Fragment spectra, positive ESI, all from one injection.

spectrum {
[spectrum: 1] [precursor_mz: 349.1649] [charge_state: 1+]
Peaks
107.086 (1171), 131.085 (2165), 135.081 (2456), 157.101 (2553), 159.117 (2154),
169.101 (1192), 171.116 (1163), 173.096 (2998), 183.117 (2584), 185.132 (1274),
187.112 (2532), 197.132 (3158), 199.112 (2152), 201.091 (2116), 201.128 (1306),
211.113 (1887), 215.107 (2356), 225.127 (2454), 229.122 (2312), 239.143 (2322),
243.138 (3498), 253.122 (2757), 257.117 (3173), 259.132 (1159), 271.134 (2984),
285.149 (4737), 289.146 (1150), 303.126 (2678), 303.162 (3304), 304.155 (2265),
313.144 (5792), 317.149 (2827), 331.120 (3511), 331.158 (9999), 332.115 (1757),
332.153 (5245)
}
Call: Mass differences fit 2 H2O to 313.144, CH2O2 + H2O to 285.149, C6H10O5 to 187.112, C6H12O6 to 169.101. Fragments with one fitting formula: 171.116 C13H15+, 169.101 C13H13+, 159.117 C12H15+, 157.101 C12H13+, 135.081 C9H11O+, 131.085 C10H11+, 107.086 C8H11+. It comes off at 270 s.

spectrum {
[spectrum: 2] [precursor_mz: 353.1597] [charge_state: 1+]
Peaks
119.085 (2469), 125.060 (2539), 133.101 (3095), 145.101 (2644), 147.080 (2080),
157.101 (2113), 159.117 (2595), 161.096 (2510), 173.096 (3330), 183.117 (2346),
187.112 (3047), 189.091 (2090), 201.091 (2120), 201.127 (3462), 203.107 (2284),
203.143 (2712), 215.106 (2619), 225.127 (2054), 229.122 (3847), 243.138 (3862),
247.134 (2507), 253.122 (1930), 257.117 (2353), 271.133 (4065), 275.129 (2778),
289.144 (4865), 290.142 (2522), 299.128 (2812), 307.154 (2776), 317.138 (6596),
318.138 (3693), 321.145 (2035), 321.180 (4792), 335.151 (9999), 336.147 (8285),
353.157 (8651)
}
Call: Mass differences fit 2 H2O to 317.138, 3 H2O to 299.128, CH2O2 + H2O to 289.144, C6H12O6 to 173.096. Fragments with one fitting formula: 159.117 C12H15+, 157.101 C12H13+, 145.101 C11H13+, 133.101 C10H13+, 125.060 C7H9O2+, 119.085 C9H11+. It comes off at 272 s.

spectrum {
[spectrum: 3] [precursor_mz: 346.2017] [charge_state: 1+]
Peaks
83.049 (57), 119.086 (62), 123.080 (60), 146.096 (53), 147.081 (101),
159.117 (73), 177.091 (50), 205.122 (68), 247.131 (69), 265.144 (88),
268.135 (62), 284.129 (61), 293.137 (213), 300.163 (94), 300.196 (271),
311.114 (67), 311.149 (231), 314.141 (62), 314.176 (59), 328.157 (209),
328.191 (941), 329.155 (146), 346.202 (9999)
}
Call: Best ion formula, uncertain: C20H28NO4+. It comes off at 274 s.
Fragment ions: m/z 83.049 C5H7O+ | m/z 119.086 C9H11+ | m/z 123.080 C8H11O+ | m/z 146.096 C10H12N+ | m/z 147.081 C10H11O+ | m/z 159.117 C12H15+ | m/z 177.091 C11H13O2+ | m/z 205.122 C13H17O2+ | m/z 265.144 C15H21O4+ loss of C5H7N | m/z 284.129 C17H18NO3+ loss of C3H10O | m/z 300.196 C19H26NO2+ loss of CH2O2 | m/z 314.176 C19H24NO3+ loss of CH4O | m/z 328.191 C20H26NO3+ loss of H2O | m/z 346.202 C20H28NO4+ precursor

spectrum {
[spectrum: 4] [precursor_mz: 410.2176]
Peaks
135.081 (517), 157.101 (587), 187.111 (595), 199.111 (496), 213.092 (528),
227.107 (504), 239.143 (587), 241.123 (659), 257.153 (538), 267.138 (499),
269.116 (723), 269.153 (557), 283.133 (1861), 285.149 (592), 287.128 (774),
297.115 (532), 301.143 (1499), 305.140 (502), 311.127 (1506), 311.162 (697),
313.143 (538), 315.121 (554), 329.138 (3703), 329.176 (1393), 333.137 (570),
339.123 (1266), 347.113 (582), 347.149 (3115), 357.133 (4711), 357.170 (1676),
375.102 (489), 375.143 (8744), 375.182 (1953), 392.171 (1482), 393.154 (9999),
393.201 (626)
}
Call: Likely formula C21H28O7 ([M+NH4]+, ion C21H32NO7+). Some main peaks are unassigned, so the spectrum may be mixed. It comes off at 279 s.

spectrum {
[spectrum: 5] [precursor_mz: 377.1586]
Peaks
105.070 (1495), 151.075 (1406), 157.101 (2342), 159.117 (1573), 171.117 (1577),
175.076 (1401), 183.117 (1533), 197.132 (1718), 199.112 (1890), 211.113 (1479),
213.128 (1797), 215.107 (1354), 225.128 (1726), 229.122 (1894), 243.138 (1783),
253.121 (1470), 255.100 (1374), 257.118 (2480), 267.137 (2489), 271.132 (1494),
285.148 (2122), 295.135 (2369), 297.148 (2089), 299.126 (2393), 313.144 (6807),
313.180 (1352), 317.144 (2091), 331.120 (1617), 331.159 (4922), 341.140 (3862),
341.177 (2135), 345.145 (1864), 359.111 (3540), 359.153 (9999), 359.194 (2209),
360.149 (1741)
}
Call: Fragments with one fitting formula: 171.117 C13H15+, 159.117 C12H15+, 157.101 C12H13+, 105.070 C8H9+. It comes off at 280 s.

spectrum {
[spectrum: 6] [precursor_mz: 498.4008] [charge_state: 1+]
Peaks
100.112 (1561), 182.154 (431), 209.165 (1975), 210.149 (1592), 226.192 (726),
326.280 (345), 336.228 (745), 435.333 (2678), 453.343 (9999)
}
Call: Best ion formula, uncertain: C25H56NO8+. This spectrum alone may not be enough to confirm it. It comes off at 281 s.
Structure candidates for C25H52O8 [M+NH4]+, most likely first: 35% CCCCCCCCCCCOCCOCCOCCOCCOCCOCCOCCO | 65% something else
Fragment ions: m/z 182.154 C11H20NO+ | m/z 210.149 C12H20NO2+ | m/z 435.333 C23H47O7+ loss of C2H9NO | m/z 453.343 C23H49O8+ loss of C2H7N

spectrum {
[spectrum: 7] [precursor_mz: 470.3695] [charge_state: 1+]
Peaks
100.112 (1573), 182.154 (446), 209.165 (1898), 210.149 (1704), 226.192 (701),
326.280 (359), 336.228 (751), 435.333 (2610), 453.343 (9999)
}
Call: Tentatively O=C1CCCCC(=O)NCCCCCCNC(=O)CCCCC(=O)NCCCCCCN1 (C24H44N4O4, [M+NH4]+). Likely class: Lactams. It comes off at 281 s.
Structure candidates for C24H44N4O4 [M+NH4]+, most likely first: 68% O=C1CCCCC(=O)NCCCCCCNC(=O)CCCCC(=O)NCCCCCCN1 | 32% something else
Fragment ions: m/z 100.112 C6H14N+ | m/z 182.154 C11H20NO+ | m/z 209.165 C12H21N2O+ | m/z 210.149 C12H20NO2+ | m/z 226.192 C12H24N3O+ | m/z 435.333 C24H43N4O3+ loss of H2O + NH3 | m/z 453.343 C24H45N4O4+ loss of NH3

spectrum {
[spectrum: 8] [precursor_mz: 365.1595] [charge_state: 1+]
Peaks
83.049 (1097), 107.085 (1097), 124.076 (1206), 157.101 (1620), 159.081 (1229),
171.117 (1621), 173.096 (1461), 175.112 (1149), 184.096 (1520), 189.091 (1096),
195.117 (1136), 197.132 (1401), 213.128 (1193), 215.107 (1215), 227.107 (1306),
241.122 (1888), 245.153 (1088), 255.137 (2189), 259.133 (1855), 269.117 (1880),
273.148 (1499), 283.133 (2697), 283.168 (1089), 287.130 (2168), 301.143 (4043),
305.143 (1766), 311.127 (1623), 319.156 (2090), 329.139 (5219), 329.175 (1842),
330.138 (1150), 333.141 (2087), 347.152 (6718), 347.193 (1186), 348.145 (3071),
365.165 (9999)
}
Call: Mass differences fit 2 H2O to 329.139, 3 H2O to 311.127, CH2O2 + H2O to 301.143. Fragments with one fitting formula: 171.117 C13H15+, 157.101 C12H13+, 124.076 C7H10NO+, 107.085 C8H11+, 83.049 C5H7O+. It comes off at 283 s.

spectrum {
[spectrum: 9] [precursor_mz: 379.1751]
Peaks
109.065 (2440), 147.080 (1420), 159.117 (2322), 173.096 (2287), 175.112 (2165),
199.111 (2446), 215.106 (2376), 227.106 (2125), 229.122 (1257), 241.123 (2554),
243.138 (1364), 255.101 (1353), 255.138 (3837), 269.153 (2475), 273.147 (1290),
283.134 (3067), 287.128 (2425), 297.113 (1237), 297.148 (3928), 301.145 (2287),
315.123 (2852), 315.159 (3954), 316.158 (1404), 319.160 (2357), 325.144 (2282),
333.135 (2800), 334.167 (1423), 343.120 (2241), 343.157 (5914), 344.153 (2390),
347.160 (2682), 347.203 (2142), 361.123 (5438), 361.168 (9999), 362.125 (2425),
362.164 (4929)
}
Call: Mass differences fit 3 H2O to 325.144, CH2O2 + H2O to 315.159, C6H12O6 to 199.111. Fragments with one fitting formula: 159.117 C12H15+, 109.065 C7H9O+. It comes off at 283 s.

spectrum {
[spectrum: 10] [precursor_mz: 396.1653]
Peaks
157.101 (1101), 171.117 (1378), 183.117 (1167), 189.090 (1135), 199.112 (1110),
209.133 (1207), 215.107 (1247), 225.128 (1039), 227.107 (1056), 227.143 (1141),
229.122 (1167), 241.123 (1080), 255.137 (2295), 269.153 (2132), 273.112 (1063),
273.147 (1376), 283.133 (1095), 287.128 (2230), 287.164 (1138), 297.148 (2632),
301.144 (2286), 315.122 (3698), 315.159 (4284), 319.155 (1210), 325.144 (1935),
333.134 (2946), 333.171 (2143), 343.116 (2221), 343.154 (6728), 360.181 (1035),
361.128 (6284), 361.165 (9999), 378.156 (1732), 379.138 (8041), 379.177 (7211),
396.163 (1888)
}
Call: Likely formula C19H22O8 ([M+NH4]+, ion C19H26NO8+). It comes off at 288 s.
Fragment ions: m/z 157.101 C12H13+ | m/z 171.117 C13H15+ | m/z 183.117 C14H15+ | m/z 189.090 C12H13O2+ | m/z 199.112 C14H15O+ | m/z 209.133 C16H17+ | m/z 215.107 C14H15O2+ | m/z 225.128 C16H17O+ | m/z 227.107 C15H15O2+ | m/z 227.143 C16H19O+ | m/z 229.122 C15H17O2+ | m/z 241.123 C16H17O2+ | m/z 255.137 C17H19O2+ | m/z 269.153 C18H21O2+ | m/z 273.112 C16H17O4+ | m/z 273.147 C17H21O3+ | m/z 283.133 C18H19O3+ | m/z 287.128 C17H19O4+ | m/z 287.164 C18H23O3+ | m/z 301.144 C18H21O4+ loss of CH5NO4 | m/z 315.122 C18H19O5+ loss of CH7NO3 | m/z 319.155 C18H23O5+ loss of CH3NO3 | m/z 333.134 C18H21O6+ loss of CH5NO2 | m/z 343.116 C19H19O6+ loss of 2 H2O + NH3 | m/z 361.128 C19H21O7+ loss of H2O + NH3 | m/z 378.156 C19H24NO7+ loss of H2O | m/z 379.138 C19H23O8+ loss of NH3 | m/z 396.163 C19H26NO8+ precursor

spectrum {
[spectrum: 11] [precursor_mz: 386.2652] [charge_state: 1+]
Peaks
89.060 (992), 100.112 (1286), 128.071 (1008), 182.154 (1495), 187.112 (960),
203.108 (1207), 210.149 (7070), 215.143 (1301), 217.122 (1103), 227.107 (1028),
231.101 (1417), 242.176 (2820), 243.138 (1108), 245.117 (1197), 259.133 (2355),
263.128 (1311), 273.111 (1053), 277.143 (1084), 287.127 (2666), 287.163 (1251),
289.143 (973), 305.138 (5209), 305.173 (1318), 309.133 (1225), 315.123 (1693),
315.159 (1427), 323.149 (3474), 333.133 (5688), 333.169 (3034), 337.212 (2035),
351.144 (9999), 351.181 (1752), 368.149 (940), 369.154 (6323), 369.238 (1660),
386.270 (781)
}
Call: Best ion formula, uncertain: C19H36N3O5+. Some main peaks are unassigned, so the spectrum may be mixed. It comes off at 288 s.

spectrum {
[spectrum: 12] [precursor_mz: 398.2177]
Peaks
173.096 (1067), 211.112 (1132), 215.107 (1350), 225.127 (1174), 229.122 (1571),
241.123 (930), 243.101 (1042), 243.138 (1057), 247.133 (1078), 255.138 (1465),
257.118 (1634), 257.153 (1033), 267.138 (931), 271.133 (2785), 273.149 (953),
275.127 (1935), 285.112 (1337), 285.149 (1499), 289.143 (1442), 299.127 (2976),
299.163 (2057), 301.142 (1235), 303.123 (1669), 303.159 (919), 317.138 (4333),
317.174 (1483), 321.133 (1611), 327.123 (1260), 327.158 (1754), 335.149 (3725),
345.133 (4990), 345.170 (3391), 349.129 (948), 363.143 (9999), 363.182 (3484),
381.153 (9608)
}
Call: Likely formula C20H28O7 ([M+NH4]+, ion C20H32NO7+). It comes off at 290 s.
Fragment ions: m/z 173.096 C12H13O+ | m/z 211.112 C15H15O+ | m/z 215.107 C14H15O2+ | m/z 247.133 C15H19O3+ | m/z 255.138 C17H19O2+ | m/z 257.153 C17H21O2+ | m/z 267.138 C18H19O2+ | m/z 271.133 C17H19O3+ | m/z 273.149 C17H21O3+ | m/z 285.112 C17H17O4+ | m/z 285.149 C18H21O3+ | m/z 289.143 C17H21O4+ | m/z 299.127 C18H19O4+ loss of C2H13NO3 | m/z 299.163 C19H23O3+ loss of CH9NO4 | m/z 301.142 C18H21O4+ loss of C2H11NO3 | m/z 303.123 C17H19O5+ loss of C3H13NO2 | m/z 303.159 C18H23O4+ loss of C2H9NO3 | m/z 317.138 C18H21O5+ loss of C2H11NO2 | m/z 317.174 C19H25O4+ loss of CH7NO3 | m/z 321.133 C17H21O6+ loss of C3H11NO | m/z 327.158 C20H23O4+ loss of H9NO3 | m/z 335.149 C18H23O6+ loss of C2H9NO | m/z 345.170 C20H25O5+ loss of 2 H2O + NH3 | m/z 363.182 C20H27O6+ loss of H2O + NH3

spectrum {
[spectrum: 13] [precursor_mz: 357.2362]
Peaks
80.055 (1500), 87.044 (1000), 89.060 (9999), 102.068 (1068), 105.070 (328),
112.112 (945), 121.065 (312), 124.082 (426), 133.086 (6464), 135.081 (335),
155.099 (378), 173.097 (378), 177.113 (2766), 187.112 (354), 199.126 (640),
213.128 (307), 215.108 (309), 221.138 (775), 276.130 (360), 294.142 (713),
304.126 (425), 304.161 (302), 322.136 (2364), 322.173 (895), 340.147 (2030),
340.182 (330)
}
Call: Fragments with one fitting formula: 133.086 C6H13O3+, 112.112 C7H14N+, 89.060 C4H9O2+, 87.044 C4H7O2+. Often a marker: 133.086 (polyethylene glycol unit), 89.060 (polyethylene glycol unit); isomers are possible. It comes off at 293 s.

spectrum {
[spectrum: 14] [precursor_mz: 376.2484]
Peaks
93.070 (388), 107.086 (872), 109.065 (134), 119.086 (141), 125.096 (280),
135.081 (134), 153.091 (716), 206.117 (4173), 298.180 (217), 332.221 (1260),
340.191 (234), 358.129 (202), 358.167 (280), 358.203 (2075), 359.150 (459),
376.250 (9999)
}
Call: Best ion formula, uncertain: C22H34NO4+. It comes off at 301 s.
Fragment ions: m/z 93.070 C7H9+ | m/z 107.086 C8H11+ | m/z 125.096 C8H13O+ | m/z 153.091 C9H13O2+ | m/z 206.117 C12H16NO2+ | m/z 298.180 C19H24NO2+ loss of C3H10O2 | m/z 332.221 C20H30NO3+ loss of C2H4O | m/z 376.250 C22H34NO4+ precursor

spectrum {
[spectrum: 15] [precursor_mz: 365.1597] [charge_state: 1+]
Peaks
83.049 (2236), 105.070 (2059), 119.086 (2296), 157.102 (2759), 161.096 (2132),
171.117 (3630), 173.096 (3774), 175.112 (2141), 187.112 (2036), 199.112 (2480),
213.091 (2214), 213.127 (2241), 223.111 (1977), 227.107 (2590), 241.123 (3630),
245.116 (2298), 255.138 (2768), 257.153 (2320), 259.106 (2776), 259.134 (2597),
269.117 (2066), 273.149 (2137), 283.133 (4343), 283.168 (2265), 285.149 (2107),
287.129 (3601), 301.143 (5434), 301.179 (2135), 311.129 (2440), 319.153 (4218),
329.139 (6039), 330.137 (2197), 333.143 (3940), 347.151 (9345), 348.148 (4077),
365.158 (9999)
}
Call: Likely formula C19H24O7 ([M+H]+, ion C19H25O7+). It comes off at 303 s.
Fragment ions: m/z 83.049 C5H7O+ | m/z 105.070 C8H9+ | m/z 119.086 C9H11+ | m/z 157.102 C12H13+ | m/z 161.096 C11H13O+ | m/z 171.117 C13H15+ | m/z 173.096 C12H13O+ | m/z 175.112 C12H15O+ | m/z 187.112 C13H15O+ | m/z 199.112 C14H15O+ | m/z 213.091 C14H13O2+ | m/z 213.127 C15H17O+ | m/z 223.111 C16H15O+ | m/z 227.107 C15H15O2+ | m/z 241.123 C16H17O2+ | m/z 245.116 C15H17O3+ | m/z 255.138 C17H19O2+ | m/z 257.153 C17H21O2+ | m/z 259.134 C16H19O3+ | m/z 269.117 C17H17O3+ loss of C2H8O4 | m/z 273.149 C17H21O3+ loss of C2H4O4 | m/z 283.133 C18H19O3+ loss of CH6O4 | m/z 285.149 C18H21O3+ loss of CH4O4 | m/z 287.129 C17H19O4+ loss of C2H6O3 | m/z 301.143 C18H21O4+ loss of CH2O2 + H2O | m/z 311.129 C19H19O4+ loss of 3 H2O | m/z 319.153 C18H23O5+ loss of CH2O2 | m/z 329.139 C19H21O5+ loss of 2 H2O | m/z 365.158 C19H25O7+ precursor

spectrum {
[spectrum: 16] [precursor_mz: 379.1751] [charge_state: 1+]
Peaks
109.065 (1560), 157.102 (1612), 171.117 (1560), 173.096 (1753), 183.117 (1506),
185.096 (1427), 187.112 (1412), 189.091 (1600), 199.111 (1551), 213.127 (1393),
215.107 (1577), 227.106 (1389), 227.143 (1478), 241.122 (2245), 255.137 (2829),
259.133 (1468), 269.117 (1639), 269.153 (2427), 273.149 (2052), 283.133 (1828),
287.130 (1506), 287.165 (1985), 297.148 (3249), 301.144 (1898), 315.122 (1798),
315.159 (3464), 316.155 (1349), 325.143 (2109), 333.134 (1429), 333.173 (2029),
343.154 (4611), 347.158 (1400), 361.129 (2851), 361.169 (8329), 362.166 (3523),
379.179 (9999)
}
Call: Mass differences fit 2 H2O to 343.154, 3 H2O to 325.143, CH2O2 + H2O to 315.159, C6H12O6 to 199.111. Fragments with one fitting formula: 171.117 C13H15+, 157.102 C12H13+, 109.065 C7H9O+. It comes off at 307 s.

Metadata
Source given for the study: environmental samples
Mass spectrometer: Q Exactive
Extract: solid phase extraction (PPL), methanol
Material: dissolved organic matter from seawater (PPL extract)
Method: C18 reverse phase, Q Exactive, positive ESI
Project: Lab ETNP 2017 and 2018
